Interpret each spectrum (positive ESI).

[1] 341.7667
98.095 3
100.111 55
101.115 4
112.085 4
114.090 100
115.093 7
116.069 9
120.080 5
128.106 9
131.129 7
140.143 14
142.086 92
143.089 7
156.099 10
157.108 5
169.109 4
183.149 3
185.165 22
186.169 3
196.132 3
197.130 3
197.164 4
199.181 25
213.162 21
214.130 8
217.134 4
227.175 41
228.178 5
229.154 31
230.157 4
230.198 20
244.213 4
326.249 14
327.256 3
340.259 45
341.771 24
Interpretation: Low-mass fragments fit 140.143 C9H18N+, 131.129 C5H15N4+, 116.069 C5H10NO2+, 100.111 C6H14N+. Eluted at 313 s.

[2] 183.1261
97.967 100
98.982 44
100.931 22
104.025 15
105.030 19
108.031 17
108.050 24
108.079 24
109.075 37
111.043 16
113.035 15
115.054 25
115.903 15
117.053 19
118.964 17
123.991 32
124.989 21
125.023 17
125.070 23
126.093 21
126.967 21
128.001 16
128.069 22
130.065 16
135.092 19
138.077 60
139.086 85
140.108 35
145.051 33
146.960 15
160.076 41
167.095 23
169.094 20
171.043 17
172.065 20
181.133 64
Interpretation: Low-mass fragments fit 140.108 C8H14NO+. Eluted at 321 s.

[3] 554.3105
98.059 3
126.054 6 C6H8NO2+
167.118 2
171.149 5 C9H19N2O+
195.113 5 C10H15N2O2+
199.144 4 C10H19N2O2+
200.139 7 C9H18N3O2+
228.134 3
229.154 24 C11H21N2O3+
230.158 3
263.139 54
264.142 4
326.207 51
327.210 10
360.192 100
361.195 11
Interpretation: Likely formula C26H43N5O8 ([M+H]+, ion C26H44N5O8+). This scan alone may not settle the call. Eluted at 315 s.

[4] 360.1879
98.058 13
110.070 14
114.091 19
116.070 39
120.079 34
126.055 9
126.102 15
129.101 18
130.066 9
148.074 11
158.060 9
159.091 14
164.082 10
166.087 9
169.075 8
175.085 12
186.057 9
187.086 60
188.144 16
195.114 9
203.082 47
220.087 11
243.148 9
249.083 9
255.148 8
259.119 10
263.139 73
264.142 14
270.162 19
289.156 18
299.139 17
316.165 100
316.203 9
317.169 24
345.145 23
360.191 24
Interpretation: Reads as metal adduct ion. Eluted at 319 s.

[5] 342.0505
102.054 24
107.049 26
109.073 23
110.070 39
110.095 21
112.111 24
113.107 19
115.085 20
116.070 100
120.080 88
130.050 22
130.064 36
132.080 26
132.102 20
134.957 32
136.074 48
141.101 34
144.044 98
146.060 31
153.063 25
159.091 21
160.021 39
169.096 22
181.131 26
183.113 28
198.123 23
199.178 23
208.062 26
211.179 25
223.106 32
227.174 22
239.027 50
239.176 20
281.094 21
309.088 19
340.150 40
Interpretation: Ion formula probably C16H12N3O4S+. This scan alone may not settle the call. Eluted at 331 s.

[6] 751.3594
120.080 7
136.075 25 C8H10NO+
166.086 27 C9H12NO2+
169.134 31 C9H17N2O+
170.137 3
181.097 9 C9H13N2O2+
197.128 28 C10H17N2O2+
198.131 4
209.092 15 C10H13N2O3+
212.102 3
229.119 3
229.155 8 C11H21N2O3+
233.128 34
234.131 4
261.124 53
262.126 9
263.139 86
264.142 13
293.114 3
298.176 3
326.171 51
326.204 6
327.175 11
342.181 8
360.192 29
361.194 6
374.171 11
392.182 14
440.251 5
461.239 14
462.242 4
489.235 76
490.238 22
491.241 4
588.304 7
751.364 100 precursor
Interpretation: [M+H]+ of C38H50N6O10; probably CC(C)C(NC(=O)C1CCCN1C(=O)C(N)Cc1ccc(O)cc1)C(=O)NC(CCC(=O)O)C(=O)N1CCCC1C(=O)NC(Cc1ccccc1)C(=O)O or a near isomer. Class: Carboxylic acids and derivatives. Eluted at 320 s.
Candidates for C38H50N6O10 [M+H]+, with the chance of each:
CC(C)C(NC(=O)C1CCCN1C(=O)C(N)Cc1ccc(O)cc1)C(=O)NC(CCC(=O)O)C(=O)N1CCCC1C(=O)NC(Cc1ccccc1)C(=O)O: 0.78
none of these: 0.22

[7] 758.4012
169.097 2
171.113 4
199.107 11 C9H15N2O3+
217.133 19 C13H17N2O+
218.137 3
227.103 27
228.106 3
229.118 6
245.128 13
246.132 2
247.129 5
268.166 10
316.166 2
326.171 3
344.181 100
345.184 16
346.187 2
387.239 4
415.234 5
471.223 3
491.250 5
588.302 35
589.305 10
590.308 2
758.406 17 precursor
Interpretation: Likely formula C37H55N7O10 ([M+H]+, ion C37H56N7O10+). Eluted at 331 s.
Candidates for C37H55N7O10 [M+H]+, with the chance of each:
CC(NC(=O)C(N)C(C)C)C(=O)N1CCCC1C(=O)NC(Cc1ccccc1)C(=O)N1CCCC1C(=O)NC(CCC(=O)O)C(=O)NC(C(=O)O)C(C)C (in silico): 0.22
none of these: 0.78

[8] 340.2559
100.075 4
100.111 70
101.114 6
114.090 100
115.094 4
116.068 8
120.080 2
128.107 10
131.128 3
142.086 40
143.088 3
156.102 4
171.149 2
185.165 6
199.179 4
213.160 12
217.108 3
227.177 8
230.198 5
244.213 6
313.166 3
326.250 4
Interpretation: Low-mass fragments fit 116.068 C5H10NO2+, 100.111 C6H14N+. Candidate ion formulas, none certain: C18H34N3O3+, score 0.26. Eluted at 318 s.

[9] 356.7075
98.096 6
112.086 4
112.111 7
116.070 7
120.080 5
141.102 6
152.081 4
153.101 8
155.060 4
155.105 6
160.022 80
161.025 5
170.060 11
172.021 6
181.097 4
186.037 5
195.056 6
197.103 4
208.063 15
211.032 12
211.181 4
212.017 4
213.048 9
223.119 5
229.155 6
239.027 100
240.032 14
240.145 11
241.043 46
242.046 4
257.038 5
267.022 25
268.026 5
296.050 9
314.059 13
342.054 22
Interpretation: Low-mass fragments fit 116.070 C5H10NO2+, 112.111 C7H14N+, 98.096 C6H12N+. Eluted at 327 s.

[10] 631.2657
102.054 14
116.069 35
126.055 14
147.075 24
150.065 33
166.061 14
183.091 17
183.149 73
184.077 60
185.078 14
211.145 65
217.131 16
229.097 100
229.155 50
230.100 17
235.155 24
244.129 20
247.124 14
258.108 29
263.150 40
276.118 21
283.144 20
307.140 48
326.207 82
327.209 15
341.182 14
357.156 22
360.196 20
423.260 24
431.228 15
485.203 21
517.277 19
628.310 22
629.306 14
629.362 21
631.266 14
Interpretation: Low-mass fragments fit 116.069 C5H10NO2+, 102.054 C4H8NO2+. Eluted at 317 s.

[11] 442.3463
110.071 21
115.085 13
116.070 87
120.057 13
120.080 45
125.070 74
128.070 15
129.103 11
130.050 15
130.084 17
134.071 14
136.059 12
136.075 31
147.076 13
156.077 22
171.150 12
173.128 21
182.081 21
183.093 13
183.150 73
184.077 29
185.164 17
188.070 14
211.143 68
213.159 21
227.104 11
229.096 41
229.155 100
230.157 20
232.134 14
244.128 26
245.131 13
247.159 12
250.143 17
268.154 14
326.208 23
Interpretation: Low-mass fragments fit 171.150 C9H19N2O+, 116.070 C5H10NO2+, 115.085 C5H11N2O+. Eluted at 328 s.

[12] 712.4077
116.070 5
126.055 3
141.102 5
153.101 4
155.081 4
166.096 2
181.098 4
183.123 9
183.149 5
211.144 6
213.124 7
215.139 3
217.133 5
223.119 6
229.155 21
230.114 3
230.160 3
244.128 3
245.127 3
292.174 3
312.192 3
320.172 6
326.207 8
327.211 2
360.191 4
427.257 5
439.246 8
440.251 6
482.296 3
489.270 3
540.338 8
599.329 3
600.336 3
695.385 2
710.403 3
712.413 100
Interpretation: Losses from the precursor: NH3 to 695.385. Low-mass fragments fit 116.070 C5H10NO2+. Eluted at 327 s.

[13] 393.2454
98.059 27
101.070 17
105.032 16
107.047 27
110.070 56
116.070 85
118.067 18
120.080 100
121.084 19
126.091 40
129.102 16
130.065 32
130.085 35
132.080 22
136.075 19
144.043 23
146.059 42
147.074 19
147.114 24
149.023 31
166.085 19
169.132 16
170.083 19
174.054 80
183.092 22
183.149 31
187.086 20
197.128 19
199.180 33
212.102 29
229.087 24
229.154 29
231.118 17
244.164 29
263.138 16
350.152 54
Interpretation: Low-mass fragments fit 116.070 C5H10NO2+, 101.070 C4H9N2O+. Eluted at 322 s.

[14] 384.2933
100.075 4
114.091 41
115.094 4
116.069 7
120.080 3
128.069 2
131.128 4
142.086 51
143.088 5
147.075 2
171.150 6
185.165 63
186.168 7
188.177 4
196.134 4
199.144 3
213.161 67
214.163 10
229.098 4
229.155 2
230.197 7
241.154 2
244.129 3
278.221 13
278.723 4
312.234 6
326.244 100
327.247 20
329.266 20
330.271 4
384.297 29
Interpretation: Low-mass fragments fit 116.069 C5H10NO2+. Eluted at 325 s.

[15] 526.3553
102.054 4 C4H8NO2+
116.070 29 C5H10NO2+
120.080 14
129.100 4
134.026 20
136.074 6 C8H10NO+
147.076 4
155.081 5 C7H11N2O2+
169.133 6 C9H17N2O+
171.150 16 C9H19N2O+
173.128 16 C8H17N2O2+
183.149 31 C10H19N2O+
184.152 6
197.128 4 C10H17N2O2+
199.144 42 C10H19N2O2+
201.124 13
211.145 35
213.124 5
215.139 100
216.143 12
217.134 12 C13H17N2O+
229.155 35
230.113 4 C9H16N3O4+
230.159 5
244.129 6
245.127 5 C14H17N2O2+
247.144 7
286.178 5
298.176 11 C14H24N3O4+
302.150 6
312.228 6 C16H30N3O3+
314.172 10 C14H24N3O5+
326.207 14 C16H28N3O4+
328.222 14 C16H30N3O4+
360.190 4 C14H26N5O6+
411.262 5
Interpretation: Likely formula C26H47N5O6 ([M+H]+, ion C26H48N5O6+). Eluted at 326 s.

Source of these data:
Species: Photorhabdus or Xenorhabdus
Acquired on: impact
Preparation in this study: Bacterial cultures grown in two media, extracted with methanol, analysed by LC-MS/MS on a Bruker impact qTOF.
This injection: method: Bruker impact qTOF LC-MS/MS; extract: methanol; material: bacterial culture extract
Data set: PhotoXeno Thai screen
